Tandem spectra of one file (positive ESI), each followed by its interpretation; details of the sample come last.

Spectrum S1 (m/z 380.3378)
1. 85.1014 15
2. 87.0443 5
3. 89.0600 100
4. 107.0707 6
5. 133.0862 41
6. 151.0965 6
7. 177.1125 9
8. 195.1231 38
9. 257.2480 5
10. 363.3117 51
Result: Likely 3,6,9,12-Tetraoxatetracosan-1-ol, CCCCCCCCCCCCOCCOCCOCCOCCO or a close isomer (C20H42O5, [M+NH4]+). Likely class: Organooxygen compounds. (p = 0.83). Retention 11.2 min.
Ranked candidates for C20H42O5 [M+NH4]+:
0.83 3,6,9,12-Tetraoxatetracosan-1-ol, CCCCCCCCCCCCOCCOCCOCCOCCO
0.06 2-[2-[2-[2-(3-methylundecoxy)ethoxy]ethoxy]ethoxy]ethanol, CCCCCCCCC(C)CCOCCOCCOCCOCCO
0.11 none of these
Assigned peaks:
85.1014 C6H13+
87.0443 C4H7O2+
107.0707 C4H11O3+
151.0965 C6H15O4+
195.1231 C8H19O5+
363.3117 C20H43O5+ (loss of NH3)

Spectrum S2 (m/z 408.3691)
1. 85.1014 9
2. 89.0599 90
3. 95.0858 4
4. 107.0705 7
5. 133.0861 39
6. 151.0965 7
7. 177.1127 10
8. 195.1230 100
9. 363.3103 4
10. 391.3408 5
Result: [M+NH4]+ of C22H46O5; a weak lead is 2-[2-[2-(2-tetradecoxyethoxy)ethoxy]ethoxy]ethanol, CCCCCCCCCCCCCCOCCOCCOCCOCCO or something close to it. Likely class: Organooxygen compounds. (p = 0.63). Retention 11.2 min.
Ranked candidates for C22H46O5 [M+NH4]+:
0.63 2-[2-[2-(2-tetradecoxyethoxy)ethoxy]ethoxy]ethanol, CCCCCCCCCCCCCCOCCOCCOCCOCCO
0.37 none of these
Assigned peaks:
85.1014 C6H13+
107.0705 C4H11O3+
151.0965 C6H15O4+
195.1230 C8H19O5+
391.3408 C22H47O5+ (loss of NH3)

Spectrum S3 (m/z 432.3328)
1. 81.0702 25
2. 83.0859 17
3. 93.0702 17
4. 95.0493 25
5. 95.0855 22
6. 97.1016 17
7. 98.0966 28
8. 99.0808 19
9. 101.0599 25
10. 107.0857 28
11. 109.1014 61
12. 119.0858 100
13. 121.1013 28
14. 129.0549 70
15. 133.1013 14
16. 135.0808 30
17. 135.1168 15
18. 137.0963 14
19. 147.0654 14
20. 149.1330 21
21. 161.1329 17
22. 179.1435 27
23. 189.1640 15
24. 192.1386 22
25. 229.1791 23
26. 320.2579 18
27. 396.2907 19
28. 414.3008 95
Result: Best ion formula, uncertain: C23H46NO6+. A better scan would help confirm this. (p = 0.89). Retention 11.3 min.
Assigned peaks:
81.0702 C6H9+
83.0859 C6H11+
93.0702 C7H9+
95.0493 C6H7O+
95.0855 C7H11+
97.1016 C7H13+
99.0808 C6H11O+
101.0599 C5H9O2+
107.0857 C8H11+
109.1014 C8H13+
119.0858 C9H11+
121.1013 C9H13+
129.0549 C6H9O3+
133.1013 C10H13+
135.0808 C9H11O+
135.1168 C10H15+
137.0963 C9H13O+
147.0654 C6H11O4+
149.1330 C11H17+
161.1329 C12H17+
179.1435 C12H19O+
189.1640 C14H21+
192.1386 C12H18NO+
320.2579 C20H34NO2+

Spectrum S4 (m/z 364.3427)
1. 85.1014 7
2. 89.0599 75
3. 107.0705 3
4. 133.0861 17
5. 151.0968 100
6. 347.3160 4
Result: [M+NH4]+ of C20H42O4; a weak lead is 2-[2-(2-tetradecoxyethoxy)ethoxy]ethanol, CCCCCCCCCCCCCCOCCOCCOCCO or something close to it. Likely class: Organooxygen compounds. (p = 0.61). Retention 11.3 min.
Ranked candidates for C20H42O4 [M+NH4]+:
0.61 2-[2-(2-tetradecoxyethoxy)ethoxy]ethanol, CCCCCCCCCCCCCCOCCOCCOCCO
0.39 none of these
Assigned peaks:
85.1014 C6H13+
151.0968 C6H15O4+

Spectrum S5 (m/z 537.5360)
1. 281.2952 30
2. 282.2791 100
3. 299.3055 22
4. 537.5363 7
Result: Likely N-[2-(hexadecanoylamino)ethyl]hexadecanamide, CCCCCCCCCCCCCCCC(=O)NCCNC(=O)CCCCCCCCCCCCCCC or a close isomer (C34H68N2O2, [M+H]+). (p = 0.73). Retention 11.3 min.
Ranked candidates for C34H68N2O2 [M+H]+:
0.73 N-[2-(hexadecanoylamino)ethyl]hexadecanamide, CCCCCCCCCCCCCCCC(=O)NCCNC(=O)CCCCCCCCCCCCCCC
0.04 2-hexyl-N-[2-(2-hexyldecanoylamino)ethyl]decanamide, CCCCCCCCC(CCCCCC)C(=O)NCCNC(=O)C(CCCCCC)CCCCCCCC
0.23 none of these
Assigned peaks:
281.2952 C18H37N2+
282.2791 C18H36NO+
299.3055 C18H39N2O+
537.5363 C34H69N2O2+ precursor

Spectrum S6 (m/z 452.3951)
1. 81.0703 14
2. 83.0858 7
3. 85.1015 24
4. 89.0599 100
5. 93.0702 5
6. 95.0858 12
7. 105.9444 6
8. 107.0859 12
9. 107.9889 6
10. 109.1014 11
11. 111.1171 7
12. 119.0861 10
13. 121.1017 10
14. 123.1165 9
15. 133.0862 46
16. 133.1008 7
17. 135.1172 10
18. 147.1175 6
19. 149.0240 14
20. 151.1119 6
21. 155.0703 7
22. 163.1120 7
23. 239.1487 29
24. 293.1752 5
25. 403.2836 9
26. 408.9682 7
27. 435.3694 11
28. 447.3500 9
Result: Best ion formula, uncertain: C24H54NO6+. (p = 0.57). Retention 11.4 min.
Ranked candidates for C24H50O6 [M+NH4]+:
0.20 CCCCCCCCCCCCCCOCCOCCOCCOCCOCCO
0.80 none of these
Assigned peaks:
81.0703 C6H9+
83.0858 C6H11+
85.1015 C6H13+
93.0702 C7H9+
95.0858 C7H11+
107.0859 C8H11+
109.1014 C8H13+
111.1171 C8H15+
119.0861 C9H11+
121.1017 C9H13+
123.1165 C9H15+
133.1008 C10H13+
135.1172 C10H15+
147.1175 C11H15+
151.1119 C10H15O+
155.0703 C8H11O3+
163.1120 C11H15O+
239.1487 C10H23O6+
435.3694 C24H51O6+ (loss of NH3)

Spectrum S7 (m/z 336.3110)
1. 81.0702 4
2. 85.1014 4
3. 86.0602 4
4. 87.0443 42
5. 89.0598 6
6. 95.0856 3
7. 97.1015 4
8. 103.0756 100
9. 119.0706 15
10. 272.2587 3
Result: Best ion formula, uncertain: C18H42NO4+. (p = 0.55). Retention 11.4 min.
Assigned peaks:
85.1014 C6H13+
87.0443 C4H7O2+
103.0756 C5H11O2+
119.0706 C5H11O3+

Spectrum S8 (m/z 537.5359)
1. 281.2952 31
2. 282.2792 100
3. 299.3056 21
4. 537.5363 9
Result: Likely N-[2-(hexadecanoylamino)ethyl]hexadecanamide, CCCCCCCCCCCCCCCC(=O)NCCNC(=O)CCCCCCCCCCCCCCC or a close isomer (C34H68N2O2, [M+H]+). Likely class: Fatty Acyls. (p = 0.73). Retention 11.4 min.
Ranked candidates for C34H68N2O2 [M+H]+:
0.73 N-[2-(hexadecanoylamino)ethyl]hexadecanamide, CCCCCCCCCCCCCCCC(=O)NCCNC(=O)CCCCCCCCCCCCCCC
0.04 2-hexyl-N-[2-(2-hexyldecanoylamino)ethyl]decanamide, CCCCCCCCC(CCCCCC)C(=O)NCCNC(=O)C(CCCCCC)CCCCCCCC
0.23 none of these
Assigned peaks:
281.2952 C18H37N2+
282.2792 C18H36NO+
299.3056 C18H39N2O+
537.5363 C34H69N2O2+ precursor

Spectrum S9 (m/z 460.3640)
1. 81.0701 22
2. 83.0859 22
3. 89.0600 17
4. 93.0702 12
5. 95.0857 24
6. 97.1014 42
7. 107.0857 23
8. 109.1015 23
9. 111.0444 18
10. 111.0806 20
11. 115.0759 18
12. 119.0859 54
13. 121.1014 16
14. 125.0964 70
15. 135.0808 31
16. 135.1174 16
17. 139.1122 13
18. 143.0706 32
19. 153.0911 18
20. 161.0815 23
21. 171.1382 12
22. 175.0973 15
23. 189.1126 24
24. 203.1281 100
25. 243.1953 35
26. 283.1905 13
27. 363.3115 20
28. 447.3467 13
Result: Likely formula C25H46O6 ([M+NH4]+, ion C25H50NO6+). (p = 0.82). Retention 11.4 min.
Assigned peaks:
81.0701 C6H9+
83.0859 C6H11+
93.0702 C7H9+
95.0857 C7H11+
97.1014 C7H13+
107.0857 C8H11+
109.1015 C8H13+
111.0444 C6H7O2+
111.0806 C7H11O+
115.0759 C6H11O2+
119.0859 C9H11+
121.1014 C9H13+
125.0964 C8H13O+
135.0808 C9H11O+
135.1174 C10H15+
139.1122 C9H15O+
143.0706 C7H11O3+
153.0911 C9H13O2+
161.0815 C7H13O4+
171.1382 C10H19O2+
175.0973 C8H15O4+
189.1126 C9H17O4+
203.1281 C10H19O4+
243.1953 C14H27O3+
363.3115 C20H43O5+ (loss of C5H7NO)

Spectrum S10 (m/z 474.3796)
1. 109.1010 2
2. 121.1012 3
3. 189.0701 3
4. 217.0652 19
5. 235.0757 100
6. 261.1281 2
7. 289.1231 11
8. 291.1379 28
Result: Best ion formula, uncertain: C26H52NO6+. A better scan would help confirm this. Retention 11.5 min.

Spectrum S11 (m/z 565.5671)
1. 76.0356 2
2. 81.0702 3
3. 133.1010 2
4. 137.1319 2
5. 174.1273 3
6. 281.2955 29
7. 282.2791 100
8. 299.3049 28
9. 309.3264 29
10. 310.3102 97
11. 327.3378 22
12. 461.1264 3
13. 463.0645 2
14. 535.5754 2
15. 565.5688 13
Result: Likely N-[2-(hexadecanoylamino)ethyl]octadecanamide, CCCCCCCCCCCCCCCCCC(=O)NCCNC(=O)CCCCCCCCCCCCCCC or a close isomer (C36H72N2O2, [M+H]+). Likely class: Fatty Acyls. (p = 0.73). Retention 11.5 min.
Ranked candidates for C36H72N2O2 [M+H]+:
0.73 N-[2-(hexadecanoylamino)ethyl]octadecanamide, CCCCCCCCCCCCCCCCCC(=O)NCCNC(=O)CCCCCCCCCCCCCCC
0.27 none of these
Assigned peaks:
281.2955 C18H37N2+
282.2791 C18H36NO+
299.3049 C18H39N2O+
309.3264 C20H41N2+
310.3102 C20H40NO+
327.3378 C20H43N2O+
565.5688 C36H73N2O2+ precursor

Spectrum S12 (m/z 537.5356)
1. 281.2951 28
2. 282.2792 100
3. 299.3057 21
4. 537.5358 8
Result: Likely N-[2-(hexadecanoylamino)ethyl]hexadecanamide, CCCCCCCCCCCCCCCC(=O)NCCNC(=O)CCCCCCCCCCCCCCC or a close isomer (C34H68N2O2, [M+H]+). Likely class: Fatty Acyls. (p = 0.73). Retention 11.5 min.
Ranked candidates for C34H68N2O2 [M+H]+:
0.73 N-[2-(hexadecanoylamino)ethyl]hexadecanamide, CCCCCCCCCCCCCCCC(=O)NCCNC(=O)CCCCCCCCCCCCCCC
0.04 2-hexyl-N-[2-(2-hexyldecanoylamino)ethyl]decanamide, CCCCCCCCC(CCCCCC)C(=O)NCCNC(=O)C(CCCCCC)CCCCCCCC
0.23 none of these
Assigned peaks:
281.2951 C18H37N2+
282.2792 C18H36NO+
299.3057 C18H39N2O+
537.5358 C34H69N2O2+ precursor

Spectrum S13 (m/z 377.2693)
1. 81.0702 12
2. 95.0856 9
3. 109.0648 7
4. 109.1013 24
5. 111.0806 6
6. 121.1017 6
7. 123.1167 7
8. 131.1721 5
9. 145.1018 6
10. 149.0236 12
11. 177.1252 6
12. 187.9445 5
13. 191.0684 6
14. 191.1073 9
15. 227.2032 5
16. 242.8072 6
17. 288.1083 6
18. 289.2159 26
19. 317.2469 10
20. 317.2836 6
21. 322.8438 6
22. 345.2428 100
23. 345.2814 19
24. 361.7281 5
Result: Likely formula C23H36O4 ([M+H]+, ion C23H37O4+). (p = 0.77). Retention 11.6 min.
Assigned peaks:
81.0702 C6H9+
95.0856 C7H11+
109.0648 C7H9O+
109.1013 C8H13+
111.0806 C7H11O+
121.1017 C9H13+
123.1167 C9H15+
145.1018 C11H13+
149.0236 C8H5O3+
191.1073 C12H15O2+
289.2159 C19H29O2+ (loss of C4H8O2)
317.2469 C21H33O2+ (loss of C2H4O2)
345.2428 C22H33O3+ (loss of CH4O)

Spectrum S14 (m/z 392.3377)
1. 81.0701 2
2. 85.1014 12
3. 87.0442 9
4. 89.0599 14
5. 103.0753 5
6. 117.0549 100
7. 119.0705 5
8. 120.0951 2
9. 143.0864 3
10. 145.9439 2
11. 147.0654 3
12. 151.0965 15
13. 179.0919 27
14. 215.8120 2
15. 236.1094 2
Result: Likely formula C21H42O5 ([M+NH4]+, ion C21H46NO5+). (p = 0.86). Retention 11.6 min.
Ranked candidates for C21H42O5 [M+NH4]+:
0.17 CCCCCCCCCCCCCCOCCOCCOCC(=O)OC (in silico)
0.83 none of these
Assigned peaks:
85.1014 C6H13+
87.0442 C4H7O2+
103.0753 C5H11O2+
117.0549 C5H9O3+
119.0705 C5H11O3+
151.0965 C6H15O4+
179.0919 C7H15O5+

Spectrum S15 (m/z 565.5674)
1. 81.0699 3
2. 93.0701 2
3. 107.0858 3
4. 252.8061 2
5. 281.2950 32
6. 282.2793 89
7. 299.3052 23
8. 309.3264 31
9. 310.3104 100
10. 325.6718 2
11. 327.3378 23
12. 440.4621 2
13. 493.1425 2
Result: Likely N-[2-(hexadecanoylamino)ethyl]octadecanamide, CCCCCCCCCCCCCCCCCC(=O)NCCNC(=O)CCCCCCCCCCCCCCC or a close isomer (C36H72N2O2, [M+H]+). Likely class: Fatty Acyls. (p = 0.73). Retention 11.6 min.
Ranked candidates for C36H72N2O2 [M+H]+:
0.73 N-[2-(hexadecanoylamino)ethyl]octadecanamide, CCCCCCCCCCCCCCCCCC(=O)NCCNC(=O)CCCCCCCCCCCCCCC
0.27 none of these
Assigned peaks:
281.2950 C18H37N2+
282.2793 C18H36NO+
299.3052 C18H39N2O+
309.3264 C20H41N2+
310.3104 C20H40NO+
327.3378 C20H43N2O+

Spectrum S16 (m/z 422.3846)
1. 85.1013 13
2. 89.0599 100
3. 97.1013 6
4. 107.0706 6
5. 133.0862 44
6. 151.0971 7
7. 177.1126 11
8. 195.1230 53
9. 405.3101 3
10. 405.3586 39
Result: [M+NH4]+ of C23H48O5; a weak lead is 2-[2-[2-(2-pentadecoxyethoxy)ethoxy]ethoxy]ethanol, CCCCCCCCCCCCCCCOCCOCCOCCOCCO or something close to it. Likely class: Organooxygen compounds. (p = 0.52). Retention 11.6 min.
Ranked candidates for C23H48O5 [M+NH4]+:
0.52 2-[2-[2-(2-pentadecoxyethoxy)ethoxy]ethoxy]ethanol, CCCCCCCCCCCCCCCOCCOCCOCCOCCO
0.48 none of these
Assigned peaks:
85.1013 C6H13+
97.1013 C7H13+
107.0706 C4H11O3+
151.0971 C6H15O4+
195.1230 C8H19O5+
405.3586 C23H49O5+ (loss of NH3)

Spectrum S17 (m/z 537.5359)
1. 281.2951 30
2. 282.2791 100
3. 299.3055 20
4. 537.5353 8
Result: Likely N-[2-(hexadecanoylamino)ethyl]hexadecanamide, CCCCCCCCCCCCCCCC(=O)NCCNC(=O)CCCCCCCCCCCCCCC or a close isomer (C34H68N2O2, [M+H]+). Likely class: Fatty Acyls. (p = 0.73). Retention 11.6 min.
Ranked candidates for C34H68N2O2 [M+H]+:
0.73 N-[2-(hexadecanoylamino)ethyl]hexadecanamide, CCCCCCCCCCCCCCCC(=O)NCCNC(=O)CCCCCCCCCCCCCCC
0.04 2-hexyl-N-[2-(2-hexyldecanoylamino)ethyl]decanamide, CCCCCCCCC(CCCCCC)C(=O)NCCNC(=O)C(CCCCCC)CCCCCCCC
0.23 none of these
Assigned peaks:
281.2951 C18H37N2+
282.2791 C18H36NO+
299.3055 C18H39N2O+
537.5353 C34H69N2O2+ precursor

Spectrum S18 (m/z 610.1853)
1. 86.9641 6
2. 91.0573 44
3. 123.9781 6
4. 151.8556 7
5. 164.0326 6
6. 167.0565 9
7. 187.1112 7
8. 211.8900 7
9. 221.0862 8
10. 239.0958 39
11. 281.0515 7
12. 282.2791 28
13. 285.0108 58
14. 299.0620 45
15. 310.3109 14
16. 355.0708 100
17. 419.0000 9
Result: Likely siloxane background ion. (p = 0.95). Retention 11.6 min.

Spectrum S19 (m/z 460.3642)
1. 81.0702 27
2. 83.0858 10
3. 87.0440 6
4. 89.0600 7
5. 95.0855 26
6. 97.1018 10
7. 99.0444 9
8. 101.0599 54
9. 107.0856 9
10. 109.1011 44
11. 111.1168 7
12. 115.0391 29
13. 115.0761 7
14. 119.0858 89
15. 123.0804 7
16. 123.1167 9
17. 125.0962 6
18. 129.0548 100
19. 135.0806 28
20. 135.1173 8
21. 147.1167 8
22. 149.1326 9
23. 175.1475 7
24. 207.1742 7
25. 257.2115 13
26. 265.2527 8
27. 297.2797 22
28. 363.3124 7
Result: Likely formula C25H46O6 ([M+NH4]+, ion C25H50NO6+). A better scan would help confirm this. (p = 0.84). Retention 11.6 min.
Assigned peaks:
81.0702 C6H9+
83.0858 C6H11+
87.0440 C4H7O2+
95.0855 C7H11+
97.1018 C7H13+
99.0444 C5H7O2+
101.0599 C5H9O2+
107.0856 C8H11+
109.1011 C8H13+
111.1168 C8H15+
115.0391 C5H7O3+
115.0761 C6H11O2+
119.0858 C9H11+
123.0804 C8H11O+
123.1167 C9H15+
125.0962 C8H13O+
129.0548 C6H9O3+
135.0806 C9H11O+
135.1173 C10H15+
147.1167 C11H15+
149.1326 C11H17+
175.1475 C13H19+
207.1742 C14H23O+
257.2115 C15H29O3+
265.2527 C18H33O+
297.2797 C19H37O2+
363.3124 C20H43O5+ (loss of C5H7NO)

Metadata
Source given for the study: environmental samples
Instrument: Q-Exactive
Preparation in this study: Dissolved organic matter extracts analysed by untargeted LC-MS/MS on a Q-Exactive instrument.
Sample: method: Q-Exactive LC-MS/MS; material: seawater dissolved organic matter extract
Study: DOM Scripps Pier - 02162016
MassIVE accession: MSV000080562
